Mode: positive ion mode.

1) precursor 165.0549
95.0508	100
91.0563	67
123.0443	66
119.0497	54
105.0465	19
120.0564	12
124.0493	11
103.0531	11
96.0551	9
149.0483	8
Ion formula C9H9O3+; adduct and structure open. A better scan would help confirm this. Some main peaks are unassigned, so the spectrum may be mixed. Retention time: 19 s.

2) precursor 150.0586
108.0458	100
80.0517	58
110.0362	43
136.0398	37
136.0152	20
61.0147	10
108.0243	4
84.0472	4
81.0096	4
Ion formula C5H12NO2S+; adduct and structure open. A better scan would help confirm this. Some main peaks are unassigned, so the spectrum may be mixed. Retention time: 19 s.

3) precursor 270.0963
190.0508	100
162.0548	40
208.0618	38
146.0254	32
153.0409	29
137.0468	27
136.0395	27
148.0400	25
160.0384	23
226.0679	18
Likely formula C12H15NO6 ([M+H]+, ion C12H16NO6+). Estimated probability 0.89. Retention time: 24 s.

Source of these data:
Sample origin: Homo sapiens
Acquired on: impact
Study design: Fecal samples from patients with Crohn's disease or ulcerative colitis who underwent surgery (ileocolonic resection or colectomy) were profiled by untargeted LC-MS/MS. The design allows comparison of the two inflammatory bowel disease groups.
Material: feces
Treatment: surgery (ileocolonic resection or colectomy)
Clinical group: Crohn's disease
Title: SEED Grants - IBD Fecal
